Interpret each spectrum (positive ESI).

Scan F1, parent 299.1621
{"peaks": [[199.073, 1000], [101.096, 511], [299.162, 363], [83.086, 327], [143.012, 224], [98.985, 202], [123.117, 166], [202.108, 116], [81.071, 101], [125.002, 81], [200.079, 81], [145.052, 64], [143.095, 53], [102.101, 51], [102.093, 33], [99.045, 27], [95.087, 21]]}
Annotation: [M+H]+ of C12H27O6P; probably Bis(2-butoxyethyl) hydrogen phosphate, CCCCOCCOP(=O)(O)OCCOCCCC or a near isomer. Class: Organic phosphoric acids and derivatives. This scan alone may not settle the call. (p = 0.77). It comes off at 3.3 min.
Chance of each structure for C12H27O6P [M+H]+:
Bis(2-butoxyethyl) hydrogen phosphate, CCCCOCCOP(=O)(O)OCCOCCCC, p=0.28
not listed, p=0.72
Peaks:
m/z 83.086 C6H11+
m/z 98.985 H4O4P+
m/z 101.096 C6H13O+ (C6H15O5P lost)
m/z 123.117 C9H15+ (C3H13O6P lost)
m/z 199.073 C6H16O5P+ (C6H12O lost)
m/z 299.162 C12H28O6P+ (precursor)

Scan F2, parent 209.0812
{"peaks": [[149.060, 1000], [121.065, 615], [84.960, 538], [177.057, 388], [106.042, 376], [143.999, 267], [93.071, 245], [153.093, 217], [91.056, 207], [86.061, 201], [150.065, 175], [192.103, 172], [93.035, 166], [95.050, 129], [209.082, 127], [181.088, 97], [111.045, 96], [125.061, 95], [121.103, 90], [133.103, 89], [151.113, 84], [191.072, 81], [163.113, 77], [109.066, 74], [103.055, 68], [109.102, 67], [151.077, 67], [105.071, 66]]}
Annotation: The ion is C11H13O4+. This scan alone may not settle the call. It comes off at 3.1 min.

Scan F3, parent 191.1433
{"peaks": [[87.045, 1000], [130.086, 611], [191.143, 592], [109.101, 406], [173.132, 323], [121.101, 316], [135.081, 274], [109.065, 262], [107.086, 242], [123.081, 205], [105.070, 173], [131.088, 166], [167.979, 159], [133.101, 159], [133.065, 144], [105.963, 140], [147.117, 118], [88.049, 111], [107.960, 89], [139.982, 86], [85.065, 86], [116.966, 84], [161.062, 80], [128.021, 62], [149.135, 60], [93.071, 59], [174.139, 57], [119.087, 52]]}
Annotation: The ion is C13H19O+. (p = 1.00). It comes off at 3.2 min.
Chance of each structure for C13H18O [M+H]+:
4-(2,6,6-trimethylcyclohex-2-en-1-ylidene)but-3-en-2-one, CC(=O)C=C=C1C(C)=CCCC1(C)C, p=0.32
4-[(E)-but-2-enylidene]-3,5,5-trimethylcyclohex-2-en-1-one, CC=CC=C1C(C)=CC(=O)CC1(C)C, p=0.07
not listed, p=0.61
Peaks:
m/z 85.065 C5H9O+ (C8H10 lost)
m/z 105.070 C8H9+ (C5H10O lost)
m/z 107.086 C8H11+ (C5H8O lost)
m/z 109.065 C7H9O+ (C6H10 lost)
m/z 109.101 C8H13+ (C5H6O lost)
m/z 121.101 C9H13+ (C4H6O lost)
m/z 123.081 C8H11O+ (C5H8 lost)
m/z 133.065 C9H9O+ (C4H10 lost)
m/z 133.101 C10H13+ (C3H6O lost)
m/z 135.081 C9H11O+ (C4H8 lost)
m/z 147.117 C11H15+ (C2H4O lost)
m/z 173.132 C13H17+ (H2O lost)
m/z 191.143 C13H19O+ (precursor)

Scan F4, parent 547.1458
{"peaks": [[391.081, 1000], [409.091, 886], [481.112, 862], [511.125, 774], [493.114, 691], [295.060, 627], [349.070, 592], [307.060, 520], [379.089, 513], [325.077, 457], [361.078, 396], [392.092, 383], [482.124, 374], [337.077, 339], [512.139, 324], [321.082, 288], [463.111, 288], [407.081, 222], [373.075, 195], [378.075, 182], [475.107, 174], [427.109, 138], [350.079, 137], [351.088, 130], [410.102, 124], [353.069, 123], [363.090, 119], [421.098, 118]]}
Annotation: The ion is C26H27O13+. Class: Flavonoids. (p = 1.00). It comes off at 3.1 min.
Peaks:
m/z 295.060 C17H11O5+
m/z 307.060 C18H11O5+
m/z 321.082 C12H17O10+
m/z 325.077 C11H17O11+
m/z 337.077 C12H17O11+
m/z 349.070 C20H13O6+ (C6H14O7 lost)
m/z 350.079 C20H14O6+•
m/z 351.088 C20H15O6+ (C6H12O7 lost)
m/z 361.078 C14H17O11+ (C12H10O2 lost)
m/z 378.075 C21H14O7+•
m/z 379.089 C14H19O12+ (C12H8O lost)
m/z 407.081 C15H19O13+ (C11H8 lost)
m/z 409.091 C22H17O8+ (C4H10O5 lost)
m/z 410.102 C22H18O8+•
m/z 421.098 C16H21O13+ (C10H6 lost)
m/z 482.124 C25H22O10+•
m/z 493.114 C26H21O10+ (3 H2O lost)
m/z 511.125 C26H23O11+ (2 H2O lost)

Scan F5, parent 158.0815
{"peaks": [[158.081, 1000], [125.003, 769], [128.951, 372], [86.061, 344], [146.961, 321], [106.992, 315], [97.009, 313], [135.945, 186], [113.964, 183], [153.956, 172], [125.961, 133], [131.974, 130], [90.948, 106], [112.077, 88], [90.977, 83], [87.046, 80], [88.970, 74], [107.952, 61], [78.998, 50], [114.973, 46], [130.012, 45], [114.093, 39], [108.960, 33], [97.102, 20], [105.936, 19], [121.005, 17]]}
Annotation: The ion is C7H12NO3+. This ion alone may not settle the call. Some main peaks are unassigned, so the spectrum may be mixed. It comes off at 3.2 min.

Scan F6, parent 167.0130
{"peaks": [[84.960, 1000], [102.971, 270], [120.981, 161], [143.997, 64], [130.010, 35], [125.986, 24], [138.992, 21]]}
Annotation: Reads as inorganic or metal-containing ion. (p = 0.80). It comes off at 3.3 min.

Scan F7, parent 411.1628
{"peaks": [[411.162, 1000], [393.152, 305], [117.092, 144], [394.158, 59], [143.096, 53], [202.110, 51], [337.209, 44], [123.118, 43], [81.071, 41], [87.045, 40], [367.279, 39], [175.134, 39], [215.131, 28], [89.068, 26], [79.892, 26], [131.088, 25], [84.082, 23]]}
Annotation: The ion is C18H28NaO9+. This ion alone may not settle the call. It comes off at 3.2 min.

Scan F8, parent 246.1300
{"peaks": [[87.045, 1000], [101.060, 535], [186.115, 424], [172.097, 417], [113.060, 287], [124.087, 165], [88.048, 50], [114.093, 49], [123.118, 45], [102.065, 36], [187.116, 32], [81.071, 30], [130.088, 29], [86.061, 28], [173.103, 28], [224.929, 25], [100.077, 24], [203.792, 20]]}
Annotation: No formula scored well. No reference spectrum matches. It comes off at 3.1 min.

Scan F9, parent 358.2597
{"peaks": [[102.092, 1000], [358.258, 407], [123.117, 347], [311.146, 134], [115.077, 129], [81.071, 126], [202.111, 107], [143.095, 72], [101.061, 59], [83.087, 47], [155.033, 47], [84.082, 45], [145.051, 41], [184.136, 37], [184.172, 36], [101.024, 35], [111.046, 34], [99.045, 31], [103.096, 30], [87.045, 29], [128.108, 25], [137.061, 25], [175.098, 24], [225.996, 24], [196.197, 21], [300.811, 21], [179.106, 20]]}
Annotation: Small ions: 123.117 C9H15+, 102.092 C5H12NO+, 101.061 C5H9O2+. Ranked ion formulas (unconfirmed): C19H36NO5+ 0.44. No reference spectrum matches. It comes off at 3.1 min.

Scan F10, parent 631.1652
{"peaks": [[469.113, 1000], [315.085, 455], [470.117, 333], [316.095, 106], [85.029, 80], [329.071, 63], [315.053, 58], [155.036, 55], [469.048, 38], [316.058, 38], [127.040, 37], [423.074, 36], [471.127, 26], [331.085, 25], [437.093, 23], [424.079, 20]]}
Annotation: Likely formula C28H32O15 ([M+Na]+, ion C28H32NaO15+). This ion alone may not settle the call. (p = 0.87). It comes off at 3.2 min.
Peaks:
m/z 85.029 C4H5O2+
m/z 315.053 C7H16NaO12+
m/z 315.085 C15H16NaO6+
m/z 316.095 C17H16O6+•
m/z 469.113 C22H22NaO10+ (C6H10O5 lost)

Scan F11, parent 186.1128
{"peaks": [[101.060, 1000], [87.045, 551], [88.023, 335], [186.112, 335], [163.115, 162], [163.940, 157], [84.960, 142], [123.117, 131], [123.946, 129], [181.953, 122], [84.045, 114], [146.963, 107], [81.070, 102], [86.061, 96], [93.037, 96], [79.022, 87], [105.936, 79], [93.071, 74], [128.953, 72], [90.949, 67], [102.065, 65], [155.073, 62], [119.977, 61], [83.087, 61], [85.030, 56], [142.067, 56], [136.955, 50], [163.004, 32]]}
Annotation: Tentative composition C9H16NO3+. (p = 0.78). It comes off at 3.3 min.
Peaks:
m/z 81.070 C6H9+ (C3H7NO3 lost)
m/z 84.045 C4H6NO+ (C5H10O2 lost)
m/z 86.061 C4H8NO+ (C5H8O2 lost)
m/z 87.045 C4H7O2+ (C5H9NO lost)
m/z 101.060 C5H9O2+ (C4H7NO lost)
m/z 186.112 C9H16NO3+ (precursor)

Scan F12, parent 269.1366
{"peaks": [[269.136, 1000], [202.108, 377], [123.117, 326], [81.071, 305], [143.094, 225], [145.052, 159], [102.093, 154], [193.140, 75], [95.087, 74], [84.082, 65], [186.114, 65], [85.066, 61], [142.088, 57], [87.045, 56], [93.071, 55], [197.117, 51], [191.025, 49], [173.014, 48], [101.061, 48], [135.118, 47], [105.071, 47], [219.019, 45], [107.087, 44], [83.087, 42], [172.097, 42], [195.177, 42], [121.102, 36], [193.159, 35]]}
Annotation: Small ions: 123.117 C9H15+, 93.071 C7H9+, 85.066 C5H9O+, 84.082 C5H10N+, 81.071 C6H9+. No formula scored well. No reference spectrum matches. It comes off at 3.1 min.

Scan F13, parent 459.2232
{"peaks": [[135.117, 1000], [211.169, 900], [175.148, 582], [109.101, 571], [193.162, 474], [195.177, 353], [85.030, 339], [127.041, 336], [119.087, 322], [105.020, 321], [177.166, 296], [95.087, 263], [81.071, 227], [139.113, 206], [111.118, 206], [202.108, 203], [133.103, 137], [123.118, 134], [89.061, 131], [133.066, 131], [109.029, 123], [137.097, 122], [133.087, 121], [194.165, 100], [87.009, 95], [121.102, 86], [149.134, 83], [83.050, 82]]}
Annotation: Tentative composition C22H35O10+. This scan alone may not settle the call. (p = 0.81). It comes off at 3.1 min.
Peaks:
m/z 83.050 C5H7O+
m/z 89.061 C4H9O2+
m/z 109.029 C6H5O2+
m/z 109.101 C8H13+
m/z 111.118 C8H15+
m/z 121.102 C9H13+
m/z 123.118 C9H15+
m/z 133.087 C6H13O3+
m/z 133.103 C10H13+
m/z 135.117 C10H15+
m/z 137.097 C9H13O+
m/z 139.113 C9H15O+
m/z 149.134 C11H17+
m/z 175.148 C13H19+
m/z 211.169 C13H23O2+

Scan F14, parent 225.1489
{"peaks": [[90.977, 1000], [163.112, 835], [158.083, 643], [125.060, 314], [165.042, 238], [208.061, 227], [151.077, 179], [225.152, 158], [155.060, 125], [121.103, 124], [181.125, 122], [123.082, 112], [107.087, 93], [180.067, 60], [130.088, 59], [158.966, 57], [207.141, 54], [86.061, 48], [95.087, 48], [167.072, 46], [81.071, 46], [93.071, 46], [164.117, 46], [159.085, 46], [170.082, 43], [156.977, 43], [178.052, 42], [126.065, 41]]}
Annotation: Likely formula C13H20O3 ([M+H]+, ion C13H21O3+). Some main peaks are unassigned, so the spectrum may be mixed. It comes off at 3.1 min.

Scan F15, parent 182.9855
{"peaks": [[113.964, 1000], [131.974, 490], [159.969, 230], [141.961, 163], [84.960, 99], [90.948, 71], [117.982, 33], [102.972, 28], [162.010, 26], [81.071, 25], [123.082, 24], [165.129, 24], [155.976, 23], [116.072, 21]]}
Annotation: Reads as inorganic or metal-containing ion. (p = 0.80). It comes off at 3.1 min.

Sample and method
Organism or sample type: Zea mays
Instrument: Q-Exactive
Sample: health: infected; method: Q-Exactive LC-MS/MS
Dataset: 3D-Maize I
Keywords: Maize, Metabolomics, LC-MS/MS
